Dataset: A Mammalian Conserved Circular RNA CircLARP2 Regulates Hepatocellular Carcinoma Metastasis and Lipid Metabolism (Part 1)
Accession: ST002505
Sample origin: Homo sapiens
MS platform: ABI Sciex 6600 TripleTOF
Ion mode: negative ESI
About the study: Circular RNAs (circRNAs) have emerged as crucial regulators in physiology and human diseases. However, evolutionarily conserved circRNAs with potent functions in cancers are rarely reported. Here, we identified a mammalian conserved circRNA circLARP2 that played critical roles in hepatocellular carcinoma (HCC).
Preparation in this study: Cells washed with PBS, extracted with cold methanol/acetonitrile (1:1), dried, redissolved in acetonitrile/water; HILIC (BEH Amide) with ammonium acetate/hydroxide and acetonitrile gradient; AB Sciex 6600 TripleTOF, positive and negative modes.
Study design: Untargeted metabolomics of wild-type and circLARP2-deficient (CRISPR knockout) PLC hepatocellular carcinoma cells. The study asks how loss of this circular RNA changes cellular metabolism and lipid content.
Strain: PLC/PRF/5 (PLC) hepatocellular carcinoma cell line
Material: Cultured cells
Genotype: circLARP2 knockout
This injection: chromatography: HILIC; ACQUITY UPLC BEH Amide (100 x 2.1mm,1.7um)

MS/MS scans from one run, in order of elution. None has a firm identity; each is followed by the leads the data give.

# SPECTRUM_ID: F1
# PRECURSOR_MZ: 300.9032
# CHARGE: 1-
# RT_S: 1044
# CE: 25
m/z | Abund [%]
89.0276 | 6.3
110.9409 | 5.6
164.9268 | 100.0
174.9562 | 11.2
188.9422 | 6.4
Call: Reads as inorganic or metal-containing ion.

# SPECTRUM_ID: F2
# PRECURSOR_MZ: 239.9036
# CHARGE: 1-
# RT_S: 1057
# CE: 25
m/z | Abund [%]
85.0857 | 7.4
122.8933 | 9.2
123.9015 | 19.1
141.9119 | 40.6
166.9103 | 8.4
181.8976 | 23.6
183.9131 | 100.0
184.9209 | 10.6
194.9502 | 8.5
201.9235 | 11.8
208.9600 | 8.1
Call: Reads as inorganic or metal-containing ion. The spectrum may be mixed.

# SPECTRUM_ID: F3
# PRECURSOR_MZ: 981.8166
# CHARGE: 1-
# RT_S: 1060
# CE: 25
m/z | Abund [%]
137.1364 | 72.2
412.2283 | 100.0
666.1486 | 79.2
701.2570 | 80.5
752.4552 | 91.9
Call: Ion formula probably C62H109O8-. Much of the strong signal is not assigned to this ion.

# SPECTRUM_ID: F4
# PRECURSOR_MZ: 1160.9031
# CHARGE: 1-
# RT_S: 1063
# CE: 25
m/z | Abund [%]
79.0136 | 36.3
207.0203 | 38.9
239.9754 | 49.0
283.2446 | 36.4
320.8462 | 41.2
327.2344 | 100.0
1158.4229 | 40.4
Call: Tentatively the lipid PC 64:10 (C72H124NO8P, [M-H]-).

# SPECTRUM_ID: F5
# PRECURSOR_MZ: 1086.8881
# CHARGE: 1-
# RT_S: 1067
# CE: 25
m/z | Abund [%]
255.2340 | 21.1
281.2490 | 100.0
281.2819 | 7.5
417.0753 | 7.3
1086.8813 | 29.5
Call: Likely the lipid PC 58:5 (C66H122NO8P, [M-H]-).
Peaks: m/z 255.2340 C16H31O2-; m/z 281.2490 C18H33O2-; m/z 1086.8813 C66H121NO8P- (precursor)

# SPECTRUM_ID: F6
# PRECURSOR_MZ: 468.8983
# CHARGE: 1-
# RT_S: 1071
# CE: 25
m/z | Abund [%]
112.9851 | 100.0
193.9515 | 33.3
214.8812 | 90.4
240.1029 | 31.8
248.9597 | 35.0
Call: Reads as inorganic or metal-containing ion.

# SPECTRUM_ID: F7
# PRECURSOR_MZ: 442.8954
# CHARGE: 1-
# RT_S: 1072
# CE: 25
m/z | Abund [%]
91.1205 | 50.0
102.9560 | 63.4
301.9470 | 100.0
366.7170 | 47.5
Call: Reads as inorganic or metal-containing ion.

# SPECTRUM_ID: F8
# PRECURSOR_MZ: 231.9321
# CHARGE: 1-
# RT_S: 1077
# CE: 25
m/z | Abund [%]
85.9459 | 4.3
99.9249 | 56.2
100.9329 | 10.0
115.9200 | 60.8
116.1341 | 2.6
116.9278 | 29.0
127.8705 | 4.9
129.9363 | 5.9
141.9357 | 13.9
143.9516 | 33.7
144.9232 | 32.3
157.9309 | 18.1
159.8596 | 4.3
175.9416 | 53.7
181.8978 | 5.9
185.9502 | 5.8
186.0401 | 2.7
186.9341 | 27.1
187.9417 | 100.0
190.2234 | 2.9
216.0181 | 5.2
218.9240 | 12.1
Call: Reads as inorganic or metal-containing ion.

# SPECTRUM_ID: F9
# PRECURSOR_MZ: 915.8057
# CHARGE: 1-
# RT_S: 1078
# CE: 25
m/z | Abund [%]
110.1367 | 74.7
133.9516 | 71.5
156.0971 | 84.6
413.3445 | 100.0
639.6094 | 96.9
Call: Ion formula probably C58H107O7-.

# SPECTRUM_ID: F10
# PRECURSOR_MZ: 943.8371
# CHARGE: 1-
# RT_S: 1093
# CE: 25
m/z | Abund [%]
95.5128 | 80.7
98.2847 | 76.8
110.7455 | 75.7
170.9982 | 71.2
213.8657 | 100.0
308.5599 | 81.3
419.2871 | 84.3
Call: Ion formula probably C60H111O7-. Much of the strong signal is not assigned to this ion.

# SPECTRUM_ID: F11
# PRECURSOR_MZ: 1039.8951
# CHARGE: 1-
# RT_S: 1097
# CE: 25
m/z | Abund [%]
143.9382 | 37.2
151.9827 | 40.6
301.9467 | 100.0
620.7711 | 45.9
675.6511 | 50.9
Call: Ion formula probably C66H119O8-. Much of the strong signal is not assigned to this ion.

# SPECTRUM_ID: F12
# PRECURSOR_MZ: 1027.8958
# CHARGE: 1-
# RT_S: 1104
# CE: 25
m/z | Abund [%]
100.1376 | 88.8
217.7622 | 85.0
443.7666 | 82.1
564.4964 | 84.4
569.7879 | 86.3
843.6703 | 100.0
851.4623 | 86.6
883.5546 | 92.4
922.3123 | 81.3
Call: Ion formula probably C65H119O8-. This scan alone may not settle the call. Much of the strong signal is not assigned to this ion.

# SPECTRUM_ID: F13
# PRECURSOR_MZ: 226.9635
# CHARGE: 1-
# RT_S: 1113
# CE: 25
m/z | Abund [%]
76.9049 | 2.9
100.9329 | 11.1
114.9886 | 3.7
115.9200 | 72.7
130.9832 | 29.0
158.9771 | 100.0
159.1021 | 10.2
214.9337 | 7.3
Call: Reads as inorganic or metal-containing ion.

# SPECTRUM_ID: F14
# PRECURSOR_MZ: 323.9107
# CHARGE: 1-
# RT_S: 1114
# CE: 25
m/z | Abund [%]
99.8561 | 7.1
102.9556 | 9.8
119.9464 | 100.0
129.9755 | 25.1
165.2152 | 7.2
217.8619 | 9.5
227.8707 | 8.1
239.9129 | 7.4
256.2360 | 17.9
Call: Reads as inorganic or metal-containing ion.

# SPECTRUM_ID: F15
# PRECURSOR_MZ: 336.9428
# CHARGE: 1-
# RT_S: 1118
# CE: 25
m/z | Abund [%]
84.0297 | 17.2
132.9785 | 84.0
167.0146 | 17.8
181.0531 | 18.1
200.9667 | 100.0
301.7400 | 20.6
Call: Reads as inorganic or metal-containing ion.
